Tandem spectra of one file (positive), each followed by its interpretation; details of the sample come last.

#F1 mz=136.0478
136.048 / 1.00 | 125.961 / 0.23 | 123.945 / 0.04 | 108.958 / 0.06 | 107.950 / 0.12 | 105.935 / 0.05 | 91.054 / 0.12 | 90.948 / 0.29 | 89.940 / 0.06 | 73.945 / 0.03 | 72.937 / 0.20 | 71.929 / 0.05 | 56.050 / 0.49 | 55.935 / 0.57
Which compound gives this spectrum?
Likely inorganic or metal-containing ion. This scan alone may not settle the call. Confidence 0.78. Retention 1.8 min.

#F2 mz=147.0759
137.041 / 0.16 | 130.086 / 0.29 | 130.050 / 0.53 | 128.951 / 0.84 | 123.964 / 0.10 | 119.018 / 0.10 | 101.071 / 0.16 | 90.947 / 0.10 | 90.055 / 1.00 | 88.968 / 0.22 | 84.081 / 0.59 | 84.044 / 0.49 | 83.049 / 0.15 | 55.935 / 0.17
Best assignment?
Likely formula C5H10N2O3 ([M+H]+, ion C5H11N2O3+). Retention 1.8 min.

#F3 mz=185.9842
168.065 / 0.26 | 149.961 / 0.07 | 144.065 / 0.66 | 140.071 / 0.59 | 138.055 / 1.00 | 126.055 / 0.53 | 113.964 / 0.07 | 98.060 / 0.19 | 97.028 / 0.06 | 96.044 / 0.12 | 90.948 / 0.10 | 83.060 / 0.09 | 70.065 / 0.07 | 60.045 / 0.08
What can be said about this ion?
No confident formula. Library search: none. Retention 1.9 min.

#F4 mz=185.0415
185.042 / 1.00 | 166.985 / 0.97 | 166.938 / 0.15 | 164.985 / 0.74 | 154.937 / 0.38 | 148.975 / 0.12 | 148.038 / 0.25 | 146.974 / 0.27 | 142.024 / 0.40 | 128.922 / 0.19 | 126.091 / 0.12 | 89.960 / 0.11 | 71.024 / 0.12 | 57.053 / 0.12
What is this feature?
Tentative composition C6H10NaO5+. This scan alone may not settle the call. Retention 1.7 min.

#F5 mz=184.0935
184.094 / 0.25 C7H15NNaO3+ precursor | 149.042 / 0.03 | 143.031 / 0.03 | 138.038 / 0.37 | 136.043 / 0.05 | 125.021 / 0.90 C4H6NaO3+ (loss of C3H9N) | 125.000 / 0.18 | 86.096 / 0.40 C5H12N+ (loss of C2H3NaO3) | 60.081 / 0.09 C3H10N+ | 56.050 / 1.00 C3H6N+
Which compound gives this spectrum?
Tentative composition C7H15NNaO3+. This spectrum alone may not be enough to confirm it. Confidence 0.63. Retention 1.7 min.
Chance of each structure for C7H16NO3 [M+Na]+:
Carnitine, C[N+](C)(C)CC(O)CC(=O)O 25%
other 75%

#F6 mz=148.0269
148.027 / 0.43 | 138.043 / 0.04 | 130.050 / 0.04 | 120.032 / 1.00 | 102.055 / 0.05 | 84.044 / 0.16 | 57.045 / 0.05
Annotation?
Tentative composition C5H7KN3+. Another ion of the same compound would help confirm this. Retention 1.8 min.

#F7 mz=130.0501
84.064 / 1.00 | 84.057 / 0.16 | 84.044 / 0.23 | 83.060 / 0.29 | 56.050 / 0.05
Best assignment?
Tentative composition C5H8NO3+. Much of the strong signal is not assigned to this ion. Retention 1.8 min.

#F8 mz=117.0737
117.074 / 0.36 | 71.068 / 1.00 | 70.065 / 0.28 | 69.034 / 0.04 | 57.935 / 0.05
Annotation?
The ion is C5H10NO2+. What was isolated is the M+1 isotope of that ion. Retention 1.8 min.

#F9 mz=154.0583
154.059 / 0.06 C4H9N3NaO2+ precursor | 136.048 / 1.00 C4H7N3NaO+ (loss of H2O) | 135.945 / 0.15 | 125.961 / 0.08 | 107.950 / 0.04 | 90.947 / 0.03 | 55.935 / 0.08
What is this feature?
Likely formula C4H9N3O2 ([M+Na]+, ion C4H9N3NaO2+). Confidence 0.84. Retention 1.9 min.
Chance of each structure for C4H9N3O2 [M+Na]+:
Creatine, CN(CC(=O)O)C(=N)N 22%
2-carbamimidamidopropanoic acid, CC(NC(=N)N)C(=O)O 19%
other 59%

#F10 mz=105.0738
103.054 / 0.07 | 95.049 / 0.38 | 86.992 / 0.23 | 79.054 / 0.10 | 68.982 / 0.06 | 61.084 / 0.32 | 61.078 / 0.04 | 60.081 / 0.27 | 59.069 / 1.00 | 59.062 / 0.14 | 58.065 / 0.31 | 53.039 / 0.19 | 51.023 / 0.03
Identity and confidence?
The ion is C4H10NO2+. What was isolated is the M+1 isotope of that ion. Retention 1.8 min.

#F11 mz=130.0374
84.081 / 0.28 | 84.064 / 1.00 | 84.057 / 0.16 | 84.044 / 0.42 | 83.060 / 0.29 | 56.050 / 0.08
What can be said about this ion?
Small ions: 84.044 C4H6NO+, 56.050 C3H6N+. No confident formula. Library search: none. Retention 1.8 min.

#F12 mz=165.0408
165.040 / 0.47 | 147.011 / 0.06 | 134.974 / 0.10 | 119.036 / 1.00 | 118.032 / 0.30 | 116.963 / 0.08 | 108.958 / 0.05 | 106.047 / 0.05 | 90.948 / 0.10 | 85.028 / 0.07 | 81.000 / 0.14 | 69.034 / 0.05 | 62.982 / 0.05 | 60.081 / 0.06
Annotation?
The ion is C5H10NO3S+. What was isolated is the M+1 isotope of that ion. Retention 1.7 min.

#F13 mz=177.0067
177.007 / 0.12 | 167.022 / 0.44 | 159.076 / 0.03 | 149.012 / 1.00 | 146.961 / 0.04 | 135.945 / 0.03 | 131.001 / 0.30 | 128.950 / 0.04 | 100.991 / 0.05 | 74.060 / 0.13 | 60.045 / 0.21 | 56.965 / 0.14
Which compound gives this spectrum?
Likely metal adduct ion. Confidence 0.58. Retention 1.8 min.

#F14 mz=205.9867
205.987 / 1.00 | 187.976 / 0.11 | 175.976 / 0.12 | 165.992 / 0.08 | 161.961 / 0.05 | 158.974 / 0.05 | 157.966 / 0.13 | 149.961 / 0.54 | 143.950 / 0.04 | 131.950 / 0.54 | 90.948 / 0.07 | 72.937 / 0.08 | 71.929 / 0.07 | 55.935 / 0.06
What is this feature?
Likely inorganic or metal-containing ion. Confidence 0.80. Retention 1.7 min.

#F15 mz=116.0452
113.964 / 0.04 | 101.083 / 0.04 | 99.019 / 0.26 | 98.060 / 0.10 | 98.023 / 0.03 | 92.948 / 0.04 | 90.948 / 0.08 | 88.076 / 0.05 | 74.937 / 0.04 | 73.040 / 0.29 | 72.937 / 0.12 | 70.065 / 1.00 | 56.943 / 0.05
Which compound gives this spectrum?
Likely formula C3H5N3O2 ([M+H]+, ion C3H6N3O2+). Much of the strong signal is not assigned to this ion. Retention 1.7 min.

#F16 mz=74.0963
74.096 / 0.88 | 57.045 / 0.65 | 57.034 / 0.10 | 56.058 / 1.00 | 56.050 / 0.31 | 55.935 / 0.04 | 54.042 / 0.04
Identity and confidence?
Tentative composition C4H12N+. Much of the strong signal is not assigned to this ion. Retention 1.8 min.

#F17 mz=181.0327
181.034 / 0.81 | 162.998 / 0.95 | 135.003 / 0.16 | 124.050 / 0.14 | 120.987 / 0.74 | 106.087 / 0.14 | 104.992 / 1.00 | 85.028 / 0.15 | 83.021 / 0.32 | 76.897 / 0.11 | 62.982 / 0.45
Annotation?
Tentative composition C4H6N4NaO3+. Another ion of the same compound would help confirm this. Retention 1.7 min.

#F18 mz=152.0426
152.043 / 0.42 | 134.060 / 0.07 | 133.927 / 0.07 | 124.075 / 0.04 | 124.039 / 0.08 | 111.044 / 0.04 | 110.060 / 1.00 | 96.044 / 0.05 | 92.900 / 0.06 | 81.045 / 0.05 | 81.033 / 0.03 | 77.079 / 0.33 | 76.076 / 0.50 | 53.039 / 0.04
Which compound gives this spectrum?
No confident formula. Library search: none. Retention 1.7 min.

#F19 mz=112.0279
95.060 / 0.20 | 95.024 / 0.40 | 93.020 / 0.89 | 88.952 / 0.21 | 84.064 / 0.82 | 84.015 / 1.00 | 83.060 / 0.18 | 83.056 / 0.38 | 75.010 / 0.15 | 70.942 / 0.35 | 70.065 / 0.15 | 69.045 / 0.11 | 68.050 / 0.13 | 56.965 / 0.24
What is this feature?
Small ions: 95.024 C4H3N2O+. No confident formula. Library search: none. Retention 1.8 min.

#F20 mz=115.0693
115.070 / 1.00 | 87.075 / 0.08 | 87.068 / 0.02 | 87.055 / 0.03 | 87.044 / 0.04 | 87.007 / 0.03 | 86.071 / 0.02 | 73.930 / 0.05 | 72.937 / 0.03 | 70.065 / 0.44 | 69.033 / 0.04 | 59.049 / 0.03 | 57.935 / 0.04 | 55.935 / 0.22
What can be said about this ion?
The ion is C4H8N3O+. What was isolated is the M+1 isotope of that ion. Retention 1.9 min.

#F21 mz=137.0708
137.071 / 1.00 C7H9N2O+ precursor | 110.060 / 0.02 C6H8NO+ (loss of HCN) | 109.101 / 0.02 | 109.065 / 0.01 | 95.085 / 0.19 | 94.065 / 0.05 C6H8N+ (loss of HNCO) | 91.054 / 0.01 | 90.947 / 0.01 | 81.070 / 0.18 C6H9+ (loss of CN2O) | 79.054 / 0.01 | 69.070 / 0.01 C5H9+ (loss of C2N2O) | 67.054 / 0.02 C5H7+ (loss of C2H2N2O) | 57.070 / 0.02 | 57.053 / 0.01
Best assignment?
The ion is C7H9N2O+. Confidence 0.99. Retention 1.7 min.

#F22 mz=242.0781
242.078 / 1.00 C7H17NO6P+ precursor | 209.995 / 0.02 | 184.073 / 0.56 C5H15NO4P+ (loss of C2H2O2) | 183.005 / 0.03 C4H8O6P+ (loss of C3H9N) | 164.995 / 0.04 C4H6O5P+ (loss of C3H11NO) | 125.000 / 0.02 | 104.107 / 0.18 C5H14NO+ | 86.096 / 0.12 C5H12N+ | 60.081 / 0.02 C3H10N+
Best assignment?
Tentative composition C7H17NO6P+. Confidence 0.75. Retention 1.8 min.
Chance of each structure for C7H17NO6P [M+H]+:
C[N+](C)(C)CCOP(=O)(O)OCC(=O)O 38%
other 62%

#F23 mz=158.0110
158.011 / 0.63 C5H5ClN3O+ precursor | 122.035 / 0.13 C5H4N3O+ (loss of HCl) | 113.034 / 0.27 | 112.075 / 0.04 | 96.032 / 0.10 C4H4N2O+• | 95.024 / 0.04 | 94.040 / 1.00 C4H4N3+ (loss of CHClO) | 55.935 / 0.05
Which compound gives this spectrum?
Likely formula C5H4ClN3O ([M+H]+, ion C5H5ClN3O+). Confidence 0.86. Retention 1.7 min.

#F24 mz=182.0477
182.048 / 0.32 C5H12NO4S+ precursor | 136.043 / 0.49 C4H10NO2S+ (loss of CH2O2) | 110.071 / 0.04 | 56.050 / 1.00 C3H6N+
Which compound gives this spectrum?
Likely methionine sulfone, CS(=O)(=O)CCC(N)C(=O)O or a close isomer (C5H11NO4S, [M+H]+). Confidence 0.72. Retention 1.8 min.
Chance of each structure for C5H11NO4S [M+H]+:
methionine sulfone, CS(=O)(=O)CCC(N)C(=O)O 47%
other 53%

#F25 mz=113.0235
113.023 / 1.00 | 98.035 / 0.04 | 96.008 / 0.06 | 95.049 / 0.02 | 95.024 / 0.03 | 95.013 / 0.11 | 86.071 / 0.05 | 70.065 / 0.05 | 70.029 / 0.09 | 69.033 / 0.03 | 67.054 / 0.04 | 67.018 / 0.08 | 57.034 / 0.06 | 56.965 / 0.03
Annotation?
Precursor loses H2O to 95.013, CO2 to 69.033, CH2O2 to 67.018. Small ions: 95.013 C5H3O2+, 69.033 C4H5O+, 67.018 C4H3O+, 57.034 C3H5O+. No confident formula. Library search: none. Retention 1.8 min.

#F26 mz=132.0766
132.077 / 0.74 C4H10N3O2+ precursor | 90.055 / 1.00 C3H8NO2+ (loss of CH2N2) | 87.055 / 0.03 | 73.028 / 0.10 C3H5O2+ (loss of CH5N3) | 72.937 / 0.03 | 60.081 / 0.04
Annotation?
Tentatively Creatine, CN(CC(=O)O)C(=N)N (C4H9N3O2, [M+H]+). Likely class: Carboxylic acids and derivatives. Confidence 0.64. Retention 1.8 min.
Chance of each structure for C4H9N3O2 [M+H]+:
Creatine, CN(CC(=O)O)C(=N)N 64%
2-carbamimidamidopropanoic acid, CC(NC(=N)N)C(=O)O 5%
other 31%

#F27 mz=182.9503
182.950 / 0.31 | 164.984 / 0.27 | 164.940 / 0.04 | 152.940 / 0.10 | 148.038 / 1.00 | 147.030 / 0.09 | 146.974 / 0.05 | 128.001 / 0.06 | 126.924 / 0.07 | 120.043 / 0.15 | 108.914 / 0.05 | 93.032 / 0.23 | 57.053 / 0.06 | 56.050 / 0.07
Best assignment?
Likely iron adduct ion: FeC3H8O3Cl+. Confidence 0.88. Retention 1.8 min.

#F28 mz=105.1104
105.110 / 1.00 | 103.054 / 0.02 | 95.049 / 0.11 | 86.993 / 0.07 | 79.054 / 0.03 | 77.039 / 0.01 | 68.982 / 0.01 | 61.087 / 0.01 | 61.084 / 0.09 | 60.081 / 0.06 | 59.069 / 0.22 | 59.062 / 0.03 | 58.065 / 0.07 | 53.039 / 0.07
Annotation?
Tentative composition C5H14NO+. What was isolated is the M+1 isotope of that ion. Retention 1.8 min.

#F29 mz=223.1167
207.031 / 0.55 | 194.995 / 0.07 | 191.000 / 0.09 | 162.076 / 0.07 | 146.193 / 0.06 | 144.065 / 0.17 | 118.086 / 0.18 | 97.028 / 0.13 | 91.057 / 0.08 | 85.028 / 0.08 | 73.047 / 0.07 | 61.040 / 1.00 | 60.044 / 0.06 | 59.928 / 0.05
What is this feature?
Likely siloxane background ion. This scan alone may not settle the call. Confidence 0.93. Retention 1.7 min.

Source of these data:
Source: Homo sapiens
Run details: method: LC-MS/MS positive, data-dependent MS2 setting IE2; material: serum (reference material SRM 971)
Dataset: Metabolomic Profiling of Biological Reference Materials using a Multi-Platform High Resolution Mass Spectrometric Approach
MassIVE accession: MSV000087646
